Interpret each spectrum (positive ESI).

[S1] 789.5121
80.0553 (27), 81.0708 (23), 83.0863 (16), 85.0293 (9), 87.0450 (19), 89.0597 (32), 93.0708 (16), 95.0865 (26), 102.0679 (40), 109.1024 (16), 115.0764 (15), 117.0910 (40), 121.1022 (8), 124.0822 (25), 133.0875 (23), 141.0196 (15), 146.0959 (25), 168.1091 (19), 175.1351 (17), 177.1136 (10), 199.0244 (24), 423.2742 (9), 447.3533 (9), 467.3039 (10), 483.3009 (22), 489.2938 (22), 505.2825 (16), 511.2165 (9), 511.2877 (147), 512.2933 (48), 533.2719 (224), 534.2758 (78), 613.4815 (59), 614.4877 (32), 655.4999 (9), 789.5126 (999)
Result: Neutral losses: C6H8O6 to 613.4815. By mass alone: 146.0959 C10H12N+, 117.0910 C6H13O2+, 89.0597 C4H9O2+, 83.0863 C6H11+. No confident formula. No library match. It comes off at 396 s.

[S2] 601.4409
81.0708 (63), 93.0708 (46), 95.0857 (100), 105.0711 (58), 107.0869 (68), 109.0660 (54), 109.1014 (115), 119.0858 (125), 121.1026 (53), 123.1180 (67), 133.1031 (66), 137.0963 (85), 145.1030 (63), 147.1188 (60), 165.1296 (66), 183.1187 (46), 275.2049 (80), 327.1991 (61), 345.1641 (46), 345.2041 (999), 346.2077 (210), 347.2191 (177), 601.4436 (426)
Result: By mass alone: 137.0963 C9H13O+, 119.0858 C9H11+, 109.1014 C8H13+, 95.0857 C7H11+. No confident formula. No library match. It comes off at 400 s.

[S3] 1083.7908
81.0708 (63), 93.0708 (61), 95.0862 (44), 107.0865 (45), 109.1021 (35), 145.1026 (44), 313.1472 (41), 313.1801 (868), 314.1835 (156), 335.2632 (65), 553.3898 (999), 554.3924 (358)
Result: Ion formula probably C60H116NaO10S2+. This ion alone may not settle the call. Some main peaks are unassigned, so the spectrum may be mixed. It comes off at 396 s.

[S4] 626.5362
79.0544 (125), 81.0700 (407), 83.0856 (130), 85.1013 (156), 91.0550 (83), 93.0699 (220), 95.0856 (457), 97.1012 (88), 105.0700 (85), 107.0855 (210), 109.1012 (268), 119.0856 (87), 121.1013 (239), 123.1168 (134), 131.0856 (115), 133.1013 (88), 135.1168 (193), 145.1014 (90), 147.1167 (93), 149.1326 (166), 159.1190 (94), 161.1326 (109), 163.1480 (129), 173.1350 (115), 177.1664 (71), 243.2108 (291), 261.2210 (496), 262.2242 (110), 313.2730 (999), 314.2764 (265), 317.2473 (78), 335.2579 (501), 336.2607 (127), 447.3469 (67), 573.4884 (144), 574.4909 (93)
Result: Ion formula probably C37H72NO6+. It comes off at 401 s.
Peak formulas, by exact mass: 573.4884 C37H65O4+ loss of 2 H2O + NH3; 335.2579 C21H35O3+; 317.2473 C21H33O2+; 313.2730 C19H37O3+; 261.2210 C18H29O+; 243.2108 C18H27+; 163.1480 C12H19+; 161.1326 C12H17+; 149.1326 C11H17+; 147.1167 C11H15+; 145.1014 C11H13+; 135.1168 C10H15+; 133.1013 C10H13+; 131.0856 C10H11+; 123.1168 C9H15+; 119.0856 C9H11+; 109.1012 C8H13+; 107.0855 C8H11+; 105.0700 C8H9+; 97.1012 C7H13+; 95.0856 C7H11+; 93.0699 C7H9+; 91.0550 C7H7+; 85.1013 C6H13+; 83.0856 C6H11+; 81.0700 C6H9+; 79.0544 C6H7+

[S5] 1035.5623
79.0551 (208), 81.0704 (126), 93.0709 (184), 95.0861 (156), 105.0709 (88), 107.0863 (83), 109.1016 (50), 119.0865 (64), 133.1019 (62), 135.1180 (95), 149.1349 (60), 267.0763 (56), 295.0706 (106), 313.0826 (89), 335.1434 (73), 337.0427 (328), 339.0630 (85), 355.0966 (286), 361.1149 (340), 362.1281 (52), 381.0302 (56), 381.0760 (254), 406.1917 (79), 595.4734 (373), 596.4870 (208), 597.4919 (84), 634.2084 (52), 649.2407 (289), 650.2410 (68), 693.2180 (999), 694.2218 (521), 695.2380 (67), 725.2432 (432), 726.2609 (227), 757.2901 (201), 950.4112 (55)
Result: By mass alone: 133.1019 C10H13+, 109.1016 C8H13+, 107.0863 C8H11+, 95.0861 C7H11+, 81.0704 C6H9+. No confident formula. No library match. It comes off at 399 s.

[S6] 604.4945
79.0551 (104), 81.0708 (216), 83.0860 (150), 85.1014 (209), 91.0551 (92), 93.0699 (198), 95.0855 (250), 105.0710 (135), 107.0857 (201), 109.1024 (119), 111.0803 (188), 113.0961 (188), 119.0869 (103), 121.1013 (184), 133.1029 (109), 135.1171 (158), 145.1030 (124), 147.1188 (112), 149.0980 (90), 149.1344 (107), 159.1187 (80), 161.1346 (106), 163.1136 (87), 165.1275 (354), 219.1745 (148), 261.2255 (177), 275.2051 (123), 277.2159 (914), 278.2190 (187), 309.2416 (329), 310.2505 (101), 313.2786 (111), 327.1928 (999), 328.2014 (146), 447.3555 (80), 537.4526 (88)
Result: Ion formula probably C37H66NO5+. Estimated probability 0.78. It comes off at 394 s.
Peak formulas, by exact mass: 537.4526 C33H61O5+ loss of C4H5N; 309.2416 C19H33O3+; 277.2159 C18H29O2+; 219.1745 C15H23O+; 165.1275 C11H17O+; 135.1171 C10H15+; 113.0961 C7H13O+; 111.0803 C7H11O+; 107.0857 C8H11+; 95.0855 C7H11+; 93.0699 C7H9+; 91.0551 C7H7+; 85.1014 C6H13+; 83.0860 C6H11+; 81.0708 C6H9+; 79.0551 C6H7+

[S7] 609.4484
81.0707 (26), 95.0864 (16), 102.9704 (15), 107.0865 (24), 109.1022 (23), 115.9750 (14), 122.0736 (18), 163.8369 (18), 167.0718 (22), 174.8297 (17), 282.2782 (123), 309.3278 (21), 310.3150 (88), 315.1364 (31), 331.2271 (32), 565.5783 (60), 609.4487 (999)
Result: Ion formula probably C37H62NaO5+. This ion alone may not settle the call. It comes off at 393 s.

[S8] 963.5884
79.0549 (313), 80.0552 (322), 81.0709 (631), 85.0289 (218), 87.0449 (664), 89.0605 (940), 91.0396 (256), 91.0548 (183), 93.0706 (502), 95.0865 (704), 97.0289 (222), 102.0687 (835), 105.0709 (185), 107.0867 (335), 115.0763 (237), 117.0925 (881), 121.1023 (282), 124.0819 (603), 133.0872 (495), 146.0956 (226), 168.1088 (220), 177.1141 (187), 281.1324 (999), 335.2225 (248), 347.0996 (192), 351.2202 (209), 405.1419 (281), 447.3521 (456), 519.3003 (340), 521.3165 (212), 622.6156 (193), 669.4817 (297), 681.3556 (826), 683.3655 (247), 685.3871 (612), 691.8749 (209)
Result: By mass alone: 97.0289 C5H5O2+, 93.0706 C7H9+, 91.0548 C7H7+, 91.0396 C3H7O3+, 89.0605 C4H9O2+, 87.0449 C4H7O2+, 85.0289 C4H5O2+, 79.0549 C6H7+. No confident formula. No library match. It comes off at 400 s.

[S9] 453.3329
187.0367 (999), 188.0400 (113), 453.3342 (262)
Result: Ion formula probably C28H46NaO3+. Estimated probability 0.58. It comes off at 397 s.
Candidates for C28H46O3 [M+Na]+, with the chance of each: Cc1c(O)cc2c(c1C=O)OC(C)(CCCC(C)CCCC(C)CCCC(C)C)CC2, p=0.11; Cc1cc(O)c(C=O)c2c1OC(C)(CCCC(C)CCCC(C)CCCC(C)C)CC2, p=0.10; CC(=O)c1c(O)ccc2c1OC(C)(CCCC(C)CCCC(C)CCCC(C)C)CC2, p=0.06; CC(=O)c1cc2c(cc1O)OC(C)(CCCC(C)CCCC(C)CCCC(C)C)CC2, p=0.04; not listed, p=0.69
Peak formulas, by exact mass: 453.3342 C28H46NaO3+ (precursor); 187.0367 C9H8NaO3+

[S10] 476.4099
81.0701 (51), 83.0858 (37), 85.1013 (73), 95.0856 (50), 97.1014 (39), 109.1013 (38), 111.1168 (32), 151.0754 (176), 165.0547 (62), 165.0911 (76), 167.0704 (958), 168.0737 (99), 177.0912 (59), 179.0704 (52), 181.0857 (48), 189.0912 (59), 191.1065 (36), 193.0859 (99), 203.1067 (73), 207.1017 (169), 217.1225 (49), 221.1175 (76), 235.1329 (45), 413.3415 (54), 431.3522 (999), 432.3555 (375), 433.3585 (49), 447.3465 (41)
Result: Ion formula probably C30H54NO3+. The call may need more than this one scan. Estimated probability 0.62. It comes off at 398 s.
Peak formulas, by exact mass: 431.3522 C28H47O3+ loss of C2H7N; 413.3415 C28H45O2+ loss of C2H9NO; 235.1329 C14H19O3+; 221.1175 C13H17O3+; 217.1225 C14H17O2+; 207.1017 C12H15O3+; 203.1067 C13H15O2+; 193.0859 C11H13O3+; 189.0912 C12H13O2+; 181.0857 C10H13O3+; 179.0704 C10H11O3+; 177.0912 C11H13O2+; 167.0704 C9H11O3+; 165.0911 C10H13O2+; 165.0547 C9H9O3+; 151.0754 C9H11O2+; 95.0856 C7H11+; 85.1013 C6H13+; 81.0701 C6H9+

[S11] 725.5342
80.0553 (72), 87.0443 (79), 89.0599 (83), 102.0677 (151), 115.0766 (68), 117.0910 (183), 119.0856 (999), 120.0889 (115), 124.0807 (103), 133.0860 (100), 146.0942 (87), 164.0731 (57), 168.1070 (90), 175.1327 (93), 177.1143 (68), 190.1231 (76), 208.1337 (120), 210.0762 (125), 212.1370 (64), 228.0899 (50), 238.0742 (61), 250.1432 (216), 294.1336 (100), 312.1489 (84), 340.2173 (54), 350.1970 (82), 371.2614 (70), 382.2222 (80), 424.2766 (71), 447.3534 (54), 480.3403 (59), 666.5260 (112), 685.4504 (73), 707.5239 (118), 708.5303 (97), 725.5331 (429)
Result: Neutral losses: H2O to 707.5239. By mass alone: 133.0860 C6H13O3+, 119.0856 C9H11+, 89.0599 C4H9O2+, 87.0443 C4H7O2+. No confident formula. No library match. It comes off at 400 s.

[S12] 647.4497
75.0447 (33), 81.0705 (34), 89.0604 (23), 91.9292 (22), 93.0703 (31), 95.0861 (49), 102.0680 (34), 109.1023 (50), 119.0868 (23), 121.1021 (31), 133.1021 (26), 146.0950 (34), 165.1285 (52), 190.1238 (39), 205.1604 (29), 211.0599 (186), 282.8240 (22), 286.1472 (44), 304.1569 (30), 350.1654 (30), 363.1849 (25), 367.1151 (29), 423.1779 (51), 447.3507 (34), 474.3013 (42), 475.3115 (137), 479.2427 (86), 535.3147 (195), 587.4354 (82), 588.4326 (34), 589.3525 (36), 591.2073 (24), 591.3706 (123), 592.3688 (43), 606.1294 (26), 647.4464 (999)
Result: The ion is C36H64NaO8+. This scan alone may not settle the call. It comes off at 402 s.

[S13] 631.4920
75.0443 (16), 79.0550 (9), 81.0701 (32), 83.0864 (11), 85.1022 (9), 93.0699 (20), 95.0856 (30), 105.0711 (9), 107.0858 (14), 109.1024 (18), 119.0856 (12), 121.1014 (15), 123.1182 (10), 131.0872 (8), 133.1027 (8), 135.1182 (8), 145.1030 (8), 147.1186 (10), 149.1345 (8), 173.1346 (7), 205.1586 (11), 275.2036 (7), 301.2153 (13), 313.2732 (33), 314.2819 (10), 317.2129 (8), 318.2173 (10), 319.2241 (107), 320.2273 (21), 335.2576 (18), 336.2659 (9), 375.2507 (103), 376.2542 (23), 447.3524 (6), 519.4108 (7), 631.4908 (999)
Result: Ion formula probably C37H68NaO6+. It comes off at 403 s.
Peak formulas, by exact mass: 631.4908 C37H68NaO6+ (precursor); 375.2507 C21H36NaO4+; 335.2576 C21H35O3+; 319.2241 C18H32NaO3+; 317.2129 C20H29O3+; 313.2732 C19H37O3+; 205.1586 C14H21O+; 119.0856 C9H11+; 107.0858 C8H11+; 95.0856 C7H11+; 93.0699 C7H9+; 85.1022 C6H13+; 83.0864 C6H11+; 81.0701 C6H9+; 79.0550 C6H7+; 75.0443 C3H7O2+

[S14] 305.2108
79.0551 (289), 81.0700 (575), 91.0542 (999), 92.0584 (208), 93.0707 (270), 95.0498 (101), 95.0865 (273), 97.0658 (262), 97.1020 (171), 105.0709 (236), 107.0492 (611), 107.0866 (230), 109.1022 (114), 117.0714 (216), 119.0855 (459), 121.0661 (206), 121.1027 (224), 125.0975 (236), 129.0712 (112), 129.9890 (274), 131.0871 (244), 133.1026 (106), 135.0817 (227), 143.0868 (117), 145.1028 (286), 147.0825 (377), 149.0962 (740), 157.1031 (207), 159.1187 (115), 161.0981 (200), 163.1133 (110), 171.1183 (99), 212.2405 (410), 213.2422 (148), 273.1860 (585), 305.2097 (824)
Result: The ion is C19H29O3+. This scan alone may not settle the call. Estimated probability 0.98. It comes off at 395 s.
Peak formulas, by exact mass: 305.2097 C19H29O3+ (precursor); 273.1860 C18H25O2+ loss of CH4O; 149.0962 C10H13O+; 119.0855 C9H11+; 109.1022 C8H13+; 107.0492 C7H7O+; 105.0709 C8H9+; 97.1020 C7H13+; 97.0658 C6H9O+; 95.0865 C7H11+; 95.0498 C6H7O+; 93.0707 C7H9+; 91.0542 C7H7+; 81.0700 C6H9+; 79.0551 C6H7+

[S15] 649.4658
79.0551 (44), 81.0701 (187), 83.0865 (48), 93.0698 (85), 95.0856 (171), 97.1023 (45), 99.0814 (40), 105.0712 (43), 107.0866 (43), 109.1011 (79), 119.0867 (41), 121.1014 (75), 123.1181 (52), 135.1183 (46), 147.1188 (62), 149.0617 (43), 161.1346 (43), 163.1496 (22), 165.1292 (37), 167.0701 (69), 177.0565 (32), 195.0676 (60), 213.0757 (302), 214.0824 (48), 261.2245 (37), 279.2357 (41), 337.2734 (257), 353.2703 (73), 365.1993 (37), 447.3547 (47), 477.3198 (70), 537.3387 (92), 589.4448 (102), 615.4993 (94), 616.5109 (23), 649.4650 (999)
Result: Ion C36H66NaO8+, likely [M+Na]+ of C36H66O8; structure open. This ion alone may not settle the call. Estimated probability 0.72. It comes off at 399 s.
Peak formulas, by exact mass: 649.4650 C36H66NaO8+ (precursor); 589.4448 C34H62NaO6+ loss of C2H4O2; 537.3387 C28H50NaO8+; 477.3198 C26H46NaO6+; 353.2703 C21H37O4+; 337.2734 C21H37O3+; 213.0757 C10H13O5+; 167.0701 C9H11O3+; 109.1011 C8H13+; 99.0814 C6H11O+; 95.0856 C7H11+; 93.0698 C7H9+; 83.0865 C6H11+; 81.0701 C6H9+; 79.0551 C6H7+

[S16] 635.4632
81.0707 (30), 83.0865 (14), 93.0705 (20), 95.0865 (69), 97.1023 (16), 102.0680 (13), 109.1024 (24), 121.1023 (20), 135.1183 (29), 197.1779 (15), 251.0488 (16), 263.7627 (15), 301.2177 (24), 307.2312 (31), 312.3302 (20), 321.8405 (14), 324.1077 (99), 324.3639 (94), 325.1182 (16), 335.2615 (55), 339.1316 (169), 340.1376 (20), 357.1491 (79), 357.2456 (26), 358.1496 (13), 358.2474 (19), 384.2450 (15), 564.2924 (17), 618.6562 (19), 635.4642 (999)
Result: The ion is C39H64NaO5+. This ion alone may not settle the call. It comes off at 402 s.

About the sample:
Organism: Zea mays with Bacillus subtilis
Instrument: Q-Exactive
Preparation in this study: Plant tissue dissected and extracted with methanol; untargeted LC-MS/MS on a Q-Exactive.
Run details: extract: methanol; material: corn plant tissue; treatment: Bacillus subtilis inoculation
Project: Corn-Bacillus Interaction V
MassIVE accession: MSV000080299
